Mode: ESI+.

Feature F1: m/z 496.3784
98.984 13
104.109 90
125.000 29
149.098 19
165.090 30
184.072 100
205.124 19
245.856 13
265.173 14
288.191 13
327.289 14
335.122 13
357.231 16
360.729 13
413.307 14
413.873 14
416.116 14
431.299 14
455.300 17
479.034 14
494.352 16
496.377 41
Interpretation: Best ion formula, uncertain: C25H55NO6P+. This scan alone may not settle the call. Elutes at 594 s.

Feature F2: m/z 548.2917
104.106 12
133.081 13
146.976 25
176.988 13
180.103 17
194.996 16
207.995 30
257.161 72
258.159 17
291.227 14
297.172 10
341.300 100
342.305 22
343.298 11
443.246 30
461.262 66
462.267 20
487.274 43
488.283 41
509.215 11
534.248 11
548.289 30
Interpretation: Tentatively the lipid LPS 18:0 (C24H48NO9P, [M+Na]+). This ion alone may not settle the call. Elutes at 611 s.
Fragment ions: m/z 104.106 C5H14NO+; m/z 180.103 C10H14NO2+; m/z 343.298 C22H40NaO+; m/z 548.289 C24H48NNaO9P+ (precursor)

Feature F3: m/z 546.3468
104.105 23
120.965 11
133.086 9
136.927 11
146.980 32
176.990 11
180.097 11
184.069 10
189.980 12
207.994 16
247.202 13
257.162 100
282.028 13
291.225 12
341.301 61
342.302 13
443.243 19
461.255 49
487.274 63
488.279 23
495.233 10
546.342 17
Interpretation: Tentatively the lipid LPC 18:0 (C26H54NO7P, [M+Na]+). This scan alone may not settle the call. Elutes at 609 s.
Fragment ions: m/z 247.202 C15H28NaO+; m/z 487.274 C23H45NaO7P+ (loss of C3H9N)

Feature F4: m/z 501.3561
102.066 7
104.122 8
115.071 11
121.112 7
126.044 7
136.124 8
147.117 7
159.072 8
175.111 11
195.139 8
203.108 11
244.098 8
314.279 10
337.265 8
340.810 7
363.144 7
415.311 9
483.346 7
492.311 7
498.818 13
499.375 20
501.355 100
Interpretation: Best ion formula, uncertain: C31H49O5+. This scan alone may not settle the call. Elutes at 544 s.

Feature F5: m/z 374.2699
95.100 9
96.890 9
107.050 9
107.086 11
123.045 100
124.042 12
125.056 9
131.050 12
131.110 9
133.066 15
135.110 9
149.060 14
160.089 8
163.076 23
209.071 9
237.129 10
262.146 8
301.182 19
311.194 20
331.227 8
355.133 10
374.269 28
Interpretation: Best ion formula, uncertain: C23H36NO3+. Elutes at 557 s.
Fragment ions: m/z 107.050 C7H7O+; m/z 107.086 C8H11+; m/z 123.045 C7H7O2+; m/z 131.050 C9H7O+; m/z 133.066 C9H9O+; m/z 149.060 C9H9O2+; m/z 163.076 C10H11O2+; m/z 262.146 C15H20NO3+ (loss of C8H16); m/z 301.182 C19H25O3+ (loss of C4H11N); m/z 331.227 C21H31O3+ (loss of C2H5N); m/z 374.269 C23H36NO3+ (precursor)

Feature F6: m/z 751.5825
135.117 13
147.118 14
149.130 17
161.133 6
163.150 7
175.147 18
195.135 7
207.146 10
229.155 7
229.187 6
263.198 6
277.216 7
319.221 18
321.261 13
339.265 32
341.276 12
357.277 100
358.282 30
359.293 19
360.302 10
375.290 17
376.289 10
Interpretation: Best ion formula, uncertain: C48H79O6+. This scan alone may not settle the call. Elutes at 615 s.
Fragment ions: m/z 135.117 C10H15+; m/z 147.118 C11H15+; m/z 161.133 C12H17+; m/z 163.150 C12H19+; m/z 175.147 C13H19+; m/z 263.198 C17H27O2+; m/z 277.216 C18H29O2+; m/z 339.265 C24H35O+; m/z 357.277 C24H37O2+; m/z 359.293 C24H39O2+; m/z 375.290 C24H39O3+

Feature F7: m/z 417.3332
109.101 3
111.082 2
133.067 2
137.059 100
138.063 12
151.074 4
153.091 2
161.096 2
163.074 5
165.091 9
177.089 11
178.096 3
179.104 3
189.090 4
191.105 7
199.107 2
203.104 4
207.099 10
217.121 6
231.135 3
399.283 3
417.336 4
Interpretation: Best ion formula, uncertain: C27H45O3+. This scan alone may not settle the call. Elutes at 625 s.
Fragment ions: m/z 137.059 C8H9O2+; m/z 151.074 C9H11O2+; m/z 163.074 C10H11O2+; m/z 165.091 C10H13O2+; m/z 177.089 C11H13O2+; m/z 191.105 C12H15O2+; m/z 207.099 C12H15O3+; m/z 217.121 C14H17O2+; m/z 417.336 C27H45O3+ (precursor)

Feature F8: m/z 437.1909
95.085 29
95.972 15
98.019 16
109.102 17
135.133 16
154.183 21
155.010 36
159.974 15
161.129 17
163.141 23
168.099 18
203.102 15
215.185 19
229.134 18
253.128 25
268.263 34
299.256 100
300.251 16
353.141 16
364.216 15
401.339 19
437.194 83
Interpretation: Best ion formula, uncertain: C24H30NaO6+. This scan alone may not settle the call. Some main peaks are unassigned, so the spectrum may be mixed. Elutes at 516 s.

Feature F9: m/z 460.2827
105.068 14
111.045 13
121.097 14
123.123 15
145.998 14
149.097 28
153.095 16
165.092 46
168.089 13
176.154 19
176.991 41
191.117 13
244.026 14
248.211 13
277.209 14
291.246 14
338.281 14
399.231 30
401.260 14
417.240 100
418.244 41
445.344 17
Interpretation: Best ion formula, uncertain: C21H44NNaO6P+. This ion alone may not settle the call. Elutes at 563 s.
Fragment ions: m/z 111.045 C6H7O2+; m/z 145.998 C2H6NNaO3P+; m/z 149.097 C10H13O+; m/z 165.092 C10H13O2+; m/z 338.281 C17H41NO3P+ (loss of C4H3NaO3); m/z 399.231 C19H37NaO5P+ (loss of C2H7NO); m/z 417.240 C19H39NaO6P+ (loss of C2H5N)

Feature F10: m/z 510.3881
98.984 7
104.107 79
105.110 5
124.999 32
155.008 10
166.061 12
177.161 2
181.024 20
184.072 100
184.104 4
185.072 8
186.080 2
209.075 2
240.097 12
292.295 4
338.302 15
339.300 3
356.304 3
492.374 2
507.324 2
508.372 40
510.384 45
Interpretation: Likely formula C26H56NO6P ([M+H]+, ion C26H57NO6P+). Elutes at 628 s.
Fragment ions: m/z 98.984 H4O4P+; m/z 104.107 C5H14NO+; m/z 124.999 C2H6O4P+; m/z 184.072 C5H15NO4P+; m/z 240.097 C8H19NO5P+

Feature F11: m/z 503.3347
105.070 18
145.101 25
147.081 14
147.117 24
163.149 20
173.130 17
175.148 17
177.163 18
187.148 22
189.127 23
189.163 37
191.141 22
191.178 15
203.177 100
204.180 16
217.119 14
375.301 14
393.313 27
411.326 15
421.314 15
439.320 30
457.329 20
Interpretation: [M+H]+ of C30H46O6; best candidate, uncertain: Medicagenic acid, CC1(C)CCC2(C(=O)O)CCC3(C)C(=CCC4C5(C)CC(O)C(O)C(C)(C(=O)O)C5CCC43C)C2C1. Class: Prenol lipids. Elutes at 491 s.
Chance of each structure for C30H46O6 [M+H]+: Medicagenic acid, CC1(C)CCC2(C(=O)O)CCC3(C)C(=CCC4C5(C)CC(O)C(O)C(C)(C(=O)O)C5CCC43C)C2C1, p=67%; other, p=33%
Fragment ions: m/z 105.070 C8H9+; m/z 145.101 C11H13+; m/z 147.081 C10H11O+; m/z 147.117 C11H15+; m/z 163.149 C12H19+; m/z 175.148 C13H19+; m/z 177.163 C13H21+; m/z 187.148 C14H19+; m/z 189.127 C13H17O+; m/z 189.163 C14H21+; m/z 191.141 C13H19O+; m/z 191.178 C14H23+; m/z 203.177 C15H23+; m/z 375.301 C28H39+ (loss of C2H8O6); m/z 393.313 C28H41O+ (loss of C2H6O5); m/z 411.326 C28H43O2+ (loss of C2H4O4); m/z 421.314 C29H41O2+ (loss of CH6O4); m/z 439.320 C29H43O3+ (loss of CH2O2 + H2O); m/z 457.329 C29H45O4+ (loss of CH2O2)

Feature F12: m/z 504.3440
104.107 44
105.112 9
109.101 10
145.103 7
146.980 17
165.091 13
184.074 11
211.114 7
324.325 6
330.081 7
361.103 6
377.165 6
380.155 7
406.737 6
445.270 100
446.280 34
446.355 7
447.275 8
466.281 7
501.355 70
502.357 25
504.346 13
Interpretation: Tentatively the lipid LPC O-16:0 (C24H52NO6P, [M+Na]+). Elutes at 564 s.
Fragment ions: m/z 104.107 C5H14NO+; m/z 109.101 C8H13+; m/z 165.091 C10H13O2+; m/z 324.325 C21H42NO+ (loss of C3H10NaO5P); m/z 445.270 C21H43NaO6P+ (loss of C3H9N); m/z 504.346 C24H52NNaO6P+ (precursor)

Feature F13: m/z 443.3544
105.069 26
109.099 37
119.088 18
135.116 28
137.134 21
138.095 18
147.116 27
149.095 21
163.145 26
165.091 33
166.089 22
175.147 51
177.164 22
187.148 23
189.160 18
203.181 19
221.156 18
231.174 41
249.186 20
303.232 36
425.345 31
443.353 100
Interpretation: Best ion formula, uncertain: C29H47O3+. Elutes at 559 s.
Fragment ions: m/z 105.069 C8H9+; m/z 135.116 C10H15+; m/z 147.116 C11H15+; m/z 149.095 C10H13O+; m/z 165.091 C10H13O2+; m/z 175.147 C13H19+; m/z 177.164 C13H21+; m/z 187.148 C14H19+; m/z 203.181 C15H23+; m/z 221.156 C14H21O2+; m/z 231.174 C16H23O+; m/z 249.186 C16H25O2+ (loss of C13H22O); m/z 303.232 C20H31O2+ (loss of C9H16O); m/z 425.345 C29H45O2+ (loss of H2O); m/z 443.353 C29H47O3+ (precursor)

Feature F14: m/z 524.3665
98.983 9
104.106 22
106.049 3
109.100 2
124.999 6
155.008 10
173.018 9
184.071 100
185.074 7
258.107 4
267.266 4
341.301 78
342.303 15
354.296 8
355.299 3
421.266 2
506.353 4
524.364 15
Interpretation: Ion formula C26H55NO7P+; adduct and structure open. This scan alone may not settle the call. Elutes at 609 s.
Fragment ions: m/z 98.983 H4O4P+; m/z 104.106 C5H14NO+; m/z 124.999 C2H6O4P+; m/z 524.364 C26H55NO7P+ (precursor)

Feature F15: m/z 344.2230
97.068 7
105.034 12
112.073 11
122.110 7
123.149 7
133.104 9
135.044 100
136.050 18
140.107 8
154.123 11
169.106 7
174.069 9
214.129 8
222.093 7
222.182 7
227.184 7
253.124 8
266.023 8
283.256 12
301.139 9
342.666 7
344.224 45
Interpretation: Best ion formula, uncertain: C21H30NO3+. Elutes at 593 s.
Fragment ions: m/z 105.034 C7H5O+; m/z 135.044 C8H7O2+; m/z 140.107 C8H14NO+; m/z 154.123 C9H16NO+ (loss of C12H14O2); m/z 344.224 C21H30NO3+ (precursor)

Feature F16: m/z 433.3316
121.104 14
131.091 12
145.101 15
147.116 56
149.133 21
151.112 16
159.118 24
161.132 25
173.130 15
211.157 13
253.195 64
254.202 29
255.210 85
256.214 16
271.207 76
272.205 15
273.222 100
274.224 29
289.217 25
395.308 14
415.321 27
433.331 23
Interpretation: Likely formula C27H44O4 ([M+H]+, ion C27H45O4+). Elutes at 595 s.
Fragment ions: m/z 145.101 C11H13+; m/z 147.116 C11H15+; m/z 149.133 C11H17+; m/z 151.112 C10H15O+; m/z 159.118 C12H15+; m/z 161.132 C12H17+; m/z 173.130 C13H17+; m/z 255.210 C19H27+ (loss of C8H18O4); m/z 271.207 C19H27O+ (loss of C8H18O3); m/z 273.222 C19H29O+ (loss of C8H16O3); m/z 289.217 C19H29O2+ (loss of C8H16O2); m/z 415.321 C27H43O3+ (loss of H2O); m/z 433.331 C27H45O4+ (precursor)

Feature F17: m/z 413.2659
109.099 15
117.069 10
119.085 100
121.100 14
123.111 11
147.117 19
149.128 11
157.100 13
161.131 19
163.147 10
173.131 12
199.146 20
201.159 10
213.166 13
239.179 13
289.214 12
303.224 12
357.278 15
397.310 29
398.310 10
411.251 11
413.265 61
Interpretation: Best ion formula, uncertain: C24H38NaO4+. Elutes at 509 s.
Chance of each structure for C24H38O4 [M+Na]+: Apocholic acid, CC(CCC(=O)O)C1CCC2=C3CCC4CC(O)CCC4(C)C3CC(O)C21C, p=47%; other, p=53%
Fragment ions: m/z 147.117 C11H15+; m/z 213.166 C16H21+; m/z 413.265 C24H38NaO4+ (precursor)

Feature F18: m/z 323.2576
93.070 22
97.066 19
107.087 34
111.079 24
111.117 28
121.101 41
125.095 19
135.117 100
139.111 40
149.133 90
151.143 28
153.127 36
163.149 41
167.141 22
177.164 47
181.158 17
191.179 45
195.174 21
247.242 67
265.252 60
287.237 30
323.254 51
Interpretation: Best ion formula, uncertain: C18H36NaO3+. Elutes at 620 s.
Chance of each structure for C18H36O3 [M+Na]+: 18-hydroxyoctadecanoic acid, O=C(O)CCCCCCCCCCCCCCCCCO, p=24%; 10(S)-Hydroxyoctadecanoic acid, CCCCCCCCC(O)CCCCCCCCC(=O)O, p=11%; 9-hydroxy-octadecanoate, CCCCCCCCCC(O)CCCCCCCC(=O)O, p=4%; 11-Hydroxystearic acid, CCCCCCCC(O)CCCCCCCCCC(=O)O, p=4%; other, p=57%
Fragment ions: m/z 93.070 C7H9+; m/z 97.066 C6H9O+; m/z 107.087 C8H11+; m/z 111.117 C8H15+; m/z 121.101 C9H13+; m/z 135.117 C10H15+ (loss of C8H21NaO3); m/z 149.133 C11H17+ (loss of C7H19NaO3); m/z 153.127 C10H17O+ (loss of C8H19NaO2); m/z 163.149 C12H19+ (loss of C6H17NaO3); m/z 177.164 C13H21+ (loss of C5H15NaO3); m/z 181.158 C12H21O+ (loss of C6H15NaO2); m/z 323.254 C18H36NaO3+ (precursor)

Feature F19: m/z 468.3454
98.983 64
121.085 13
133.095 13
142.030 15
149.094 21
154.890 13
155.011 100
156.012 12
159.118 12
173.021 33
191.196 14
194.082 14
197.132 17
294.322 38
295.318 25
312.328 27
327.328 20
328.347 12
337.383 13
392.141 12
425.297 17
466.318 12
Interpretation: Best ion formula, uncertain: C23H51NO6P+. This scan alone may not settle the call. Elutes at 616 s.

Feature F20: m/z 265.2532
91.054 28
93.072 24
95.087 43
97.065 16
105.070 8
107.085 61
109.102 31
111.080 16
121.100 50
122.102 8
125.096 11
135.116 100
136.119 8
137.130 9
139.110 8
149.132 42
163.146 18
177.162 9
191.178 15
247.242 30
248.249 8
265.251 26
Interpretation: Best ion formula, uncertain: C18H33O+. This scan alone may not settle the call. Elutes at 620 s.
Fragment ions: m/z 91.054 C7H7+ (loss of C11H26O); m/z 95.087 C7H11+ (loss of C11H22O); m/z 97.065 C6H9O+ (loss of C12H24); m/z 105.070 C8H9+ (loss of C10H24O); m/z 107.085 C8H11+ (loss of C10H22O); m/z 109.102 C8H13+ (loss of C10H20O); m/z 111.080 C7H11O+ (loss of C11H22); m/z 121.100 C9H13+ (loss of C9H20O); m/z 125.096 C8H13O+ (loss of C10H20); m/z 135.116 C10H15+ (loss of C8H18O); m/z 139.110 C9H15O+ (loss of C9H18); m/z 149.132 C11H17+ (loss of C7H16O); m/z 163.146 C12H19+ (loss of C6H14O); m/z 177.162 C13H21+ (loss of C5H12O); m/z 191.178 C14H23+ (loss of C4H10O); m/z 247.242 C18H31+ (loss of H2O); m/z 265.251 C18H33O+ (precursor)

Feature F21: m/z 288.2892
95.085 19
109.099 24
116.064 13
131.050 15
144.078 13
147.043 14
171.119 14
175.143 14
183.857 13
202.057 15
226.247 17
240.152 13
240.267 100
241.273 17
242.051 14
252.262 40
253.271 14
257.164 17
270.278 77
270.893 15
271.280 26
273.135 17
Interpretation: Ion formula C17H38NO2+; adduct and structure open. Some main peaks are unassigned, so the spectrum may be mixed. Elutes at 487 s.

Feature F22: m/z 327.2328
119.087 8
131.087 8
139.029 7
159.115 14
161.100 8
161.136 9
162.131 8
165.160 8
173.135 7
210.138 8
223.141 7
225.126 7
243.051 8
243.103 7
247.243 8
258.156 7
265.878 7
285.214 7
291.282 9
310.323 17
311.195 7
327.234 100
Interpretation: Best ion formula, uncertain: C22H31O2+. This scan alone may not settle the call. Elutes at 590 s.

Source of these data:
Organism or sample type: Homo sapiens
Mass spectrometer: maXis
Study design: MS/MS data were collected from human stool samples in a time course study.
Material: stool
Method: maXis instrument, MS/MS
Data set: Human Stool Study from Human Stool
